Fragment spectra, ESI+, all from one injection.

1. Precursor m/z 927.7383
(597.5109, 4292) (C36H69O6+) / (623.5266, 5700) (C38H71O6+) / (624.5446, 976) / (645.5399, 5104) (C39H74NaO5+) / (646.6822, 1096) / (647.5387, 9999) / (648.5377, 1724) / (649.5229, 734)
(671.5217, 7119) / (672.5027, 1241)
Call: Ion C59H100NaO6+, likely [M+Na]+ of C59H100O6; structure open. Class: Glycerolipids. This scan alone may not settle the call. (p = 0.90). RT = 1627 s

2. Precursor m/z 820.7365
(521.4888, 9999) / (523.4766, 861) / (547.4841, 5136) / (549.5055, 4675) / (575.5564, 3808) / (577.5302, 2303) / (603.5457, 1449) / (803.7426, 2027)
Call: Composition C51H98NO6+; not identified further. This scan alone may not settle the call. RT = 1629 s

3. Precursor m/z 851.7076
(549.4805, 1022) / (569.4458, 5642) / (571.4681, 9999) (C35H64NaO4+) / (572.5194, 723) / (573.4780, 631) / (595.4894, 6600) (C34H68NaO6+) / (597.4838, 4662) (C37H66NaO4+) / (601.4834, 737) (C38H65O5+)
(623.4799, 6747) / (624.5082, 581)
Call: Tentative composition C53H96NaO6+. RT = 1633 s

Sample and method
Sample origin: Homo sapiens
Instrument: LTQ Velos ETD
Sample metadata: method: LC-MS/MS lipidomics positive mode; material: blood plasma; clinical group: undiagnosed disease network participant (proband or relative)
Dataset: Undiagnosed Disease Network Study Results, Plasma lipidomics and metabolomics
